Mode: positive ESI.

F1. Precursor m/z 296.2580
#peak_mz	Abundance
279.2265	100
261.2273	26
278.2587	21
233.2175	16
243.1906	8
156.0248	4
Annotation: Composition C18H34NO2+; not identified further. This scan alone may not settle the call. Some main peaks are unassigned, so the spectrum may be mixed. tR 952 s.

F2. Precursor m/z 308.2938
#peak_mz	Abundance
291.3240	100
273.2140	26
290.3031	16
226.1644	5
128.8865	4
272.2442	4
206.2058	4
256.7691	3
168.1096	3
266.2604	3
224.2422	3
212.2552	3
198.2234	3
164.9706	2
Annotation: Composition C20H38NO+; not identified further. This scan alone may not settle the call. Some main peaks are unassigned, so the spectrum may be mixed. tR 1117 s.

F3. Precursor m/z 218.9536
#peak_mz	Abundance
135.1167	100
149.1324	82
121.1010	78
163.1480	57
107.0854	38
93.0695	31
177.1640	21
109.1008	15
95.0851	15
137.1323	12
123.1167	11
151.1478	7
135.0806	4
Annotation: Not annotated. tR 1495 s.

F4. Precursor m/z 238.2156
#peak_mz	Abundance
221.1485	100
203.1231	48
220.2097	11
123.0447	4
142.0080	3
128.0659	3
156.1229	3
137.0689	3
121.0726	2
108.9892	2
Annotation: Composition C15H28NO+; not identified further. This scan alone may not settle the call. Some main peaks are unassigned, so the spectrum may be mixed. tR 1304 s.

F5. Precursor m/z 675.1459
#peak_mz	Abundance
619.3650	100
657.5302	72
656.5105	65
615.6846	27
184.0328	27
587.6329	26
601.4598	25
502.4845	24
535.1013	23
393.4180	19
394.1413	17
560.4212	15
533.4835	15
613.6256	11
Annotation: Best ion formula, uncertain: C36H28NaO12+. Some main peaks are unassigned, so the spectrum may be mixed. tR 1484 s.

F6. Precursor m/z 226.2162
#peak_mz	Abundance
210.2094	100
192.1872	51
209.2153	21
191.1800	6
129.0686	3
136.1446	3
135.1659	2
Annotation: Composition C14H28NO+; not identified further. This scan alone may not settle the call. Some main peaks are unassigned, so the spectrum may be mixed. tR 981 s.

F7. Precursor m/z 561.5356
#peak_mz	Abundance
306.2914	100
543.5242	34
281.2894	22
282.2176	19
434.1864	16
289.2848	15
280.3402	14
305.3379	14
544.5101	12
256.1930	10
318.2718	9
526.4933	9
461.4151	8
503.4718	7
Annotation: Candidate ion formulas, none certain: C36H69N2O2+ (42% of fragment height). Top candidate: [M+H]+ of C36H68N2O2. Under C36H69N2O2+: fragment formulas: 544.5101 C36H66NO2+, 543.5242 C36H67N2O+, 289.2848 C16H37N2O2+. Neutral losses: NH3 to 544.5101. tR 1409 s.

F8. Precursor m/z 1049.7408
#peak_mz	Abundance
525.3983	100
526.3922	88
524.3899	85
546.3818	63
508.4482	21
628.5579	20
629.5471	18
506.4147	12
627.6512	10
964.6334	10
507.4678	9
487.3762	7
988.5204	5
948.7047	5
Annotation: Composition C52H109N2O14P2+; not identified further. What was isolated is the M+2 isotope of that ion. tR 1436 s.

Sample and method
Species: Homo sapiens
Instrument: LTQ Orbitrap Velos
Preparation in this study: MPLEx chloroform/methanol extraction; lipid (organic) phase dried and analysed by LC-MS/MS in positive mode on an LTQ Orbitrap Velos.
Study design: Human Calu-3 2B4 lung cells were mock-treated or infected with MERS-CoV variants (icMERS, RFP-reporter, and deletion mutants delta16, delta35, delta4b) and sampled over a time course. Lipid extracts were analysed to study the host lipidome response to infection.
Method: lipidomics, positive mode
Time: 3 hours
Treatment: mock infection
Material: Calu-3 2B4 cells
Project: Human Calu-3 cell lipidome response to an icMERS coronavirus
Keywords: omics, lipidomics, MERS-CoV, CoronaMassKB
